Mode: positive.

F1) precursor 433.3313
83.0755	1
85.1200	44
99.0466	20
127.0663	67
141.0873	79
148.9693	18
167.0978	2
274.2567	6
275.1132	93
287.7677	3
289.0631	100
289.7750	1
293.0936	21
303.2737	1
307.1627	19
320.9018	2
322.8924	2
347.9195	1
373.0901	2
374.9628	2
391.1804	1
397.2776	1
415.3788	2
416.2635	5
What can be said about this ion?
The ion is C27H45O4+. A better scan would help confirm this. Much of the strong signal is not assigned to this ion. tR 14.8 min.

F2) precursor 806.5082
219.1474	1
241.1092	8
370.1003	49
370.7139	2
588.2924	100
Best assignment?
Ion formula probably C48H69N3NaO6+. A better scan would help confirm this. tR 14.5 min.

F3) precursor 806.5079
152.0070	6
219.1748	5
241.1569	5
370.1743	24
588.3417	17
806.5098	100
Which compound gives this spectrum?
Tentatively CC(C)Cc1cc(Cn2c(=O)n(Cc3cc(CC(C)C)c(O)c(C(C)(C)C)c3)c(=O)n(Cc3cc(CC(C)C)c(O)c(C(C)(C)C)c3)c2=O)cc(C(C)(C)C)c1O or a related isomer (C48H69N3O6, [M+Na]+). Class: Benzene and substituted derivatives. tR 14.4 min.
Ranked candidates for C48H69N3O6 [M+Na]+: Irganox 3114, CC(C)(C)c1cc(Cn2c(=O)n(Cc3cc(C(C)(C)C)c(O)c(C(C)(C)C)c3)c(=O)n(Cc3cc(C(C)(C)C)c(O)c(C(C)(C)C)c3)c2=O)cc(C(C)(C)C)c1O (0.30); CC(C)Cc1cc(Cn2c(=O)n(Cc3cc(CC(C)C)c(O)c(C(C)(C)C)c3)c(=O)n(Cc3cc(CC(C)C)c(O)c(C(C)(C)C)c3)c2=O)cc(C(C)(C)C)c1O (0.03); something else (0.67)

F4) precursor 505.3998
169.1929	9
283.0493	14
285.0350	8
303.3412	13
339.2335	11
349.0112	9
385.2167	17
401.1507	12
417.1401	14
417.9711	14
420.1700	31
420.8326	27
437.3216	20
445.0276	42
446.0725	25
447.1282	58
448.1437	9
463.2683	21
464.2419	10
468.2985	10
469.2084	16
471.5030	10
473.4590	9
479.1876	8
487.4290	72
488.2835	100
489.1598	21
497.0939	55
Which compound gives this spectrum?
Ion formula probably C30H53N2O4+. A better scan would help confirm this. Much of the strong signal is not assigned to this ion. tR 15.0 min.

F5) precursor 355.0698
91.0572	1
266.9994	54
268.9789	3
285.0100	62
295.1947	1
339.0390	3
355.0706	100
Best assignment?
Reads as siloxane background ion. tR 15.2 min.

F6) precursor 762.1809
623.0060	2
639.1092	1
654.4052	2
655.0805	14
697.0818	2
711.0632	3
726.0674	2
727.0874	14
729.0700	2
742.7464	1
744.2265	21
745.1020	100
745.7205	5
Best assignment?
Reads as siloxane background ion. A better scan would help confirm this. tR 14.8 min.

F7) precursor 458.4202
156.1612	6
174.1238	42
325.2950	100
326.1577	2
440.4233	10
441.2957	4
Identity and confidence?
The ion is C27H56NO4+. A better scan would help confirm this. tR 15.0 min.

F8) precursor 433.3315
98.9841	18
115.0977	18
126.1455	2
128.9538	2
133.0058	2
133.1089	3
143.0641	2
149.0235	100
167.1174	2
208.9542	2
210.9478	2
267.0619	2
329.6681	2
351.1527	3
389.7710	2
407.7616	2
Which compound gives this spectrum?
Ion formula probably C27H45O4+. tR 15.5 min.
Ranked candidates for C27H44O4 [M+H]+: 2-O-decyl 1-O-nonyl benzene-1,2-dicarboxylate, CCCCCCCCCCOC(=O)c1ccccc1C(=O)OCCCCCCCCC (0.10); something else (0.90)

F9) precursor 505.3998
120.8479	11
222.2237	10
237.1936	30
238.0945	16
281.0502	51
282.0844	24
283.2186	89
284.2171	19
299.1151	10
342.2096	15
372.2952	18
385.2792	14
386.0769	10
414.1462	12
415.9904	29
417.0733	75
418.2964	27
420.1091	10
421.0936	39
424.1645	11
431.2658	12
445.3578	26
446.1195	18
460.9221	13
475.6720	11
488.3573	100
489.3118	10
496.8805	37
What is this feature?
Ion formula probably C30H53N2O4+. A better scan would help confirm this. Much of the strong signal is not assigned to this ion. tR 15.5 min.

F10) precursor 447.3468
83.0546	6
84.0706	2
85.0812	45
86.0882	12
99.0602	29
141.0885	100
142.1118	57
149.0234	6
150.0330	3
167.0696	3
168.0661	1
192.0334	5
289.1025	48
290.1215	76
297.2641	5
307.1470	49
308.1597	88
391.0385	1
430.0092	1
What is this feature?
Ion formula probably C28H47O4+. A better scan would help confirm this. Much of the strong signal is not assigned to this ion. tR 15.0 min.

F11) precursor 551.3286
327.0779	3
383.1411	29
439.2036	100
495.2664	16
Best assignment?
Losses from the precursor: C4H8 to 495.2664. [M+H]+ of C34H47O4P; best candidate, uncertain: bis(2,4-ditert-butylphenyl) phenyl phosphate, CC(C)(C)c1ccc(OP(=O)(Oc2ccccc2)Oc2ccc(C(C)(C)C)cc2C(C)(C)C)c(C(C)(C)C)c1. Class: Organic phosphoric acids and derivatives. tR 15.3 min.
Ranked candidates for C34H47O4P [M+H]+: bis(2,4-ditert-butylphenyl) phenyl phosphate, CC(C)(C)c1ccc(OP(=O)(Oc2ccccc2)Oc2ccc(C(C)(C)C)cc2C(C)(C)C)c(C(C)(C)C)c1 (0.55); something else (0.45)

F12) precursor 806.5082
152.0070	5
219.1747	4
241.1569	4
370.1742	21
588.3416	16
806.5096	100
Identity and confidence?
Tentatively CC(C)Cc1cc(Cn2c(=O)n(Cc3cc(CC(C)C)c(O)c(C(C)(C)C)c3)c(=O)n(Cc3cc(CC(C)C)c(O)c(C(C)(C)C)c3)c2=O)cc(C(C)(C)C)c1O or a related isomer (C48H69N3O6, [M+Na]+). Class: Benzene and substituted derivatives. tR 14.5 min.
Ranked candidates for C48H69N3O6 [M+Na]+: Irganox 3114, CC(C)(C)c1cc(Cn2c(=O)n(Cc3cc(C(C)(C)C)c(O)c(C(C)(C)C)c3)c(=O)n(Cc3cc(C(C)(C)C)c(O)c(C(C)(C)C)c3)c2=O)cc(C(C)(C)C)c1O (0.30); CC(C)Cc1cc(Cn2c(=O)n(Cc3cc(CC(C)C)c(O)c(C(C)(C)C)c3)c(=O)n(Cc3cc(CC(C)C)c(O)c(C(C)(C)C)c3)c2=O)cc(C(C)(C)C)c1O (0.03); something else (0.67)

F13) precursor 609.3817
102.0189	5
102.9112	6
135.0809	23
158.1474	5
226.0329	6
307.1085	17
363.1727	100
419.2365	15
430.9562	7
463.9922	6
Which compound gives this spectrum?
Fragments with one fitting formula: 135.0809 C9H11O+, 102.0189 C3H4NO3+. tR 15.1 min.

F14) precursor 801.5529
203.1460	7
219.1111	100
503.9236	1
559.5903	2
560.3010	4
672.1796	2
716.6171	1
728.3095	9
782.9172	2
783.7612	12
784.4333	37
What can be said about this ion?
Ion formula probably C48H73N4O6+. This ion alone may not settle the call. tR 14.7 min.

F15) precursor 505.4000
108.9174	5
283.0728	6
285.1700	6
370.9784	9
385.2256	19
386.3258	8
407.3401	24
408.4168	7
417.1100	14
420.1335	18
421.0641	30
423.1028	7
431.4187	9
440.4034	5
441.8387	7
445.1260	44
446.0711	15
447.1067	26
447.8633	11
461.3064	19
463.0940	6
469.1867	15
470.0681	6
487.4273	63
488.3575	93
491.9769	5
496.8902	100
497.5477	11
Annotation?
Ion formula probably C30H53N2O4+. A better scan would help confirm this. tR 14.9 min.

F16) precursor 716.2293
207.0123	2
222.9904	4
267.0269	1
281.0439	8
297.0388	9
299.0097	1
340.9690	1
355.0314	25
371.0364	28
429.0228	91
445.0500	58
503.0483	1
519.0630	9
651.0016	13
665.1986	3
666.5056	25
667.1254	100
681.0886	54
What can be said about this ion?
Reads as siloxane background ion. A better scan would help confirm this. tR 15.2 min.

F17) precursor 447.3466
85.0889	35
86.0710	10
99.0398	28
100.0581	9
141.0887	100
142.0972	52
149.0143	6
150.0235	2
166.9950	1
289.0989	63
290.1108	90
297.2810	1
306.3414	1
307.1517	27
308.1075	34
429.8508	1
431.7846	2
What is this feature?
Ion formula probably C28H47O4+. A better scan would help confirm this. Much of the strong signal is not assigned to this ion. tR 15.4 min.

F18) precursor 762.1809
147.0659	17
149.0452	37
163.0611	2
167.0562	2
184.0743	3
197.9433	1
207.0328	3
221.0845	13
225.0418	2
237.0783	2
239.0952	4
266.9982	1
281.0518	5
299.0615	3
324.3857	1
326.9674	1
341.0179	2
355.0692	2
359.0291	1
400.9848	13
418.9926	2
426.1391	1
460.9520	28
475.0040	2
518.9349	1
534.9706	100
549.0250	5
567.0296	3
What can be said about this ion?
Reads as siloxane background ion. A better scan would help confirm this. tR 14.8 min.

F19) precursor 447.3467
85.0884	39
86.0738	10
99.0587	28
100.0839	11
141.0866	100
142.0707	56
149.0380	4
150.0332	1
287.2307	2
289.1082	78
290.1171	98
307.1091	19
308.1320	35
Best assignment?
Ion formula probably C28H47O4+. A better scan would help confirm this. Much of the strong signal is not assigned to this ion. tR 15.5 min.

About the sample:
MS platform: LTQ Velos ETD
Method: LC-MS/MS lipidomics, positive mode
Run type: pooled QC
Dataset: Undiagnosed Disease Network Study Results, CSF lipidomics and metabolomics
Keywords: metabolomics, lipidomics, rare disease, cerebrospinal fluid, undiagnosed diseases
